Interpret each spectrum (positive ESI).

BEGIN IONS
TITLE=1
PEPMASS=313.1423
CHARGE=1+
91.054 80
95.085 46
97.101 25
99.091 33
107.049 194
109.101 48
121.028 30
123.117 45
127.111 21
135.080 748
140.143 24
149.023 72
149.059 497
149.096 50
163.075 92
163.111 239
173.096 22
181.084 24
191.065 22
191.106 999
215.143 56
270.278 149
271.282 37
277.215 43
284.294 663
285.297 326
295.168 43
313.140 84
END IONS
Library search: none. Formula: undetermined. Small ions: 163.111 C11H15O+, 149.096 C10H13O+, 135.080 C9H11O+, 107.049 C7H7O+, 91.054 C7H7+. Eluted at 709 s.

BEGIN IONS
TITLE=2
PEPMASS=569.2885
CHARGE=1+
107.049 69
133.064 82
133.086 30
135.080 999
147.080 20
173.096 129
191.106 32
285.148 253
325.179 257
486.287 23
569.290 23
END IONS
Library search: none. Formula: undetermined. Small ions: 135.080 C9H11O+, 107.049 C7H7O+. Eluted at 718 s.

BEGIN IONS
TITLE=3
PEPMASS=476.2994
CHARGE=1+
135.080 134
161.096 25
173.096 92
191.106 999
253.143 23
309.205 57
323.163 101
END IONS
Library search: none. Formula: undetermined. Small ions: 135.080 C9H11O+. Eluted at 720 s.

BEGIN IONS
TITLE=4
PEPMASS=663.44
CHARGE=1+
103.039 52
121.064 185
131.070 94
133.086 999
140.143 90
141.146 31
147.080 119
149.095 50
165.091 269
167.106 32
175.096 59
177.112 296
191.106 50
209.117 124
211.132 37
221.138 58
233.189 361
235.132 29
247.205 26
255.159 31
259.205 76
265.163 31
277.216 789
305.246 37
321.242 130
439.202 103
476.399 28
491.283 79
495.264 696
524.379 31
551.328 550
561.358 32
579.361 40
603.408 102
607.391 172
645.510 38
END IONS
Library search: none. Formula: undetermined. Small ions: 140.143 C9H18N+, 133.086 C6H13O3+, 131.070 C6H11O3+, 121.064 C8H9O+, 103.039 C4H7O3+. Possible markers: 133.086 (polyethylene glycol unit). Eluted at 721 s.

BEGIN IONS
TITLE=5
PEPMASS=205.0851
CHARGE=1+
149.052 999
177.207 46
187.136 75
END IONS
Likely siloxane background ion. A better scan would help confirm this. Eluted at 734 s.

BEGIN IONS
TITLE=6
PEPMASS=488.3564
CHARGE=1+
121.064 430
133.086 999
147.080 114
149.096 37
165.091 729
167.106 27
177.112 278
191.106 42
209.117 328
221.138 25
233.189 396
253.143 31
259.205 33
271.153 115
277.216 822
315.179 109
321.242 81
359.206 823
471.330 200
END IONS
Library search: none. Formula: undetermined. Small ions: 133.086 C6H13O3+, 121.064 C8H9O+. Possible markers: 133.086 (polyethylene glycol unit). Eluted at 734 s.

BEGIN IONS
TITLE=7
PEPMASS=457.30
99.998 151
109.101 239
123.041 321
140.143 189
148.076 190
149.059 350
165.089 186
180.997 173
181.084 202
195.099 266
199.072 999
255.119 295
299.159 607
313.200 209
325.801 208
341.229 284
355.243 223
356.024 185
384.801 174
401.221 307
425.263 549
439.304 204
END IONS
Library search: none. Formula: undetermined. Small ions: 140.143 C9H18N+, 109.101 C8H13+. Eluted at 741 s.

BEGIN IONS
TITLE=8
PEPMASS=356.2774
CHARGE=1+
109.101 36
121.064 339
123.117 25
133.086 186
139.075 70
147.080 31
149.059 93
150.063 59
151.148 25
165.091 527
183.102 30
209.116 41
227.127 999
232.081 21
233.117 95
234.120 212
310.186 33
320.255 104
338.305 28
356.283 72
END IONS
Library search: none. Formula: undetermined. Small ions: 139.075 C8H11O2+, 133.086 C6H13O3+, 121.064 C8H9O+. Possible markers: 133.086 (polyethylene glycol unit). Eluted at 746 s.

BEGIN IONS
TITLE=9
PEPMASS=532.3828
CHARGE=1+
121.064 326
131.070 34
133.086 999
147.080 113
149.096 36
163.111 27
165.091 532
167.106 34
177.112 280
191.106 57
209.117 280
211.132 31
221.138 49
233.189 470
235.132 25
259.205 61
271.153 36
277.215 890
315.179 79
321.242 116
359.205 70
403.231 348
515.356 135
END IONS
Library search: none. Formula: undetermined. Small ions: 133.086 C6H13O3+, 121.064 C8H9O+. Possible markers: 133.086 (polyethylene glycol unit). Eluted at 751 s.

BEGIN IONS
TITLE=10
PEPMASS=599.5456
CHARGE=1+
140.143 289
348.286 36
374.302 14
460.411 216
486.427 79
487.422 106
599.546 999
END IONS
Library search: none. Formula: undetermined. Small ions: 140.143 C9H18N+. Eluted at 780 s.

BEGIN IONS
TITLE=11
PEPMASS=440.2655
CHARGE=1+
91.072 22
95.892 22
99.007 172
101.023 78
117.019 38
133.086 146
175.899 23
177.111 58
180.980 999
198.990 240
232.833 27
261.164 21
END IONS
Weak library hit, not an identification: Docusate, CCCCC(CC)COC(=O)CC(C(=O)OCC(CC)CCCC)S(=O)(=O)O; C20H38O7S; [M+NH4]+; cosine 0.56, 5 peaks. Formula: undetermined. Small ions: 133.086 C6H13O3+, 101.023 C4H5O3+, 99.007 C4H3O3+. Eluted at 785 s.

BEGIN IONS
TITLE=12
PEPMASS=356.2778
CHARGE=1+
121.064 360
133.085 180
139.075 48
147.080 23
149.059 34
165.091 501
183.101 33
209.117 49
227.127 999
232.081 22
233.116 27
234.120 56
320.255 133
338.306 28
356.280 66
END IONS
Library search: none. Formula: undetermined. Small ions: 133.085 C6H13O3+, 121.064 C8H9O+. Possible markers: 133.085 (polyethylene glycol unit). Eluted at 807 s.

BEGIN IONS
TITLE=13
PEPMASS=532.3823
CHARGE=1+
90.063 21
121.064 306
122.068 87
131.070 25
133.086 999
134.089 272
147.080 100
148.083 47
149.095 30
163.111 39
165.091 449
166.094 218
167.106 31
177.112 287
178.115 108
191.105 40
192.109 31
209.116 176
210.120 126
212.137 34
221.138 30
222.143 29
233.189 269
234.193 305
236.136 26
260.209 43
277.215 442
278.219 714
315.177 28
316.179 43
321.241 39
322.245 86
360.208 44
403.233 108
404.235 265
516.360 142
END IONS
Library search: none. Formula: undetermined. Small ions: 133.086 C6H13O3+, 121.064 C8H9O+. Possible markers: 133.086 (polyethylene glycol unit). Eluted at 813 s.

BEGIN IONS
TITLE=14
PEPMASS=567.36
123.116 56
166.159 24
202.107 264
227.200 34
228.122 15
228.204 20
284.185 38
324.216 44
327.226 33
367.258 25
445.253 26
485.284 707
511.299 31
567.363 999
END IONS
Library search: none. Formula: undetermined. Small ions: 123.116 C9H15+. Eluted at 816 s.

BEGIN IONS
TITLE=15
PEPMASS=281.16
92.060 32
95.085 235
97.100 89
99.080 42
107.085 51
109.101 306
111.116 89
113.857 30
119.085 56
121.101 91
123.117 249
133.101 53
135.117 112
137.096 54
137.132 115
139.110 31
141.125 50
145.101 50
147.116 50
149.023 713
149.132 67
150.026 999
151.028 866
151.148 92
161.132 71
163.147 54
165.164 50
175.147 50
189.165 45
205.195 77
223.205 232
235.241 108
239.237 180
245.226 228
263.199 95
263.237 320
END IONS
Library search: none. Formula: undetermined. Small ions: 163.147 C12H19+, 161.132 C12H17+, 149.132 C11H17+, 119.085 C9H11+, 111.116 C8H15+, 109.101 C8H13+, 97.100 C7H13+, 95.085 C7H11+. Eluted at 833 s.

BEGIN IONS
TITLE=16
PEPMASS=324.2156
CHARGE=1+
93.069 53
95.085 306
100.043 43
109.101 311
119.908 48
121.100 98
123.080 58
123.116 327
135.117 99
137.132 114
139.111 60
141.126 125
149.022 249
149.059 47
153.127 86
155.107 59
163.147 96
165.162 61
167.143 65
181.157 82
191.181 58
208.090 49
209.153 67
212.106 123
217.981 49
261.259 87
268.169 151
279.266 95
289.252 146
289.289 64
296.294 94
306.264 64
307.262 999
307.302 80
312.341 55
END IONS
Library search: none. Formula: undetermined. Small ions: 163.147 C12H19+, 153.127 C10H17O+, 137.132 C10H17+, 135.117 C10H15+, 123.116 C9H15+, 121.100 C9H13+, 109.101 C8H13+, 95.085 C7H11+, 93.069 C7H9+. Eluted at 833 s.

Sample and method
Organism: Homo sapiens
Mass spectrometer: LTQ Orbitrap Velos
Sample: extract: MPLEx chloroform phase (lipids); treatment: icMERS-CoV infection; method: lipidomics, positive mode, HSS T3 column, LTQ Orbitrap Velos; time: 12 h; material: primary human microvascular endothelial cells
Study: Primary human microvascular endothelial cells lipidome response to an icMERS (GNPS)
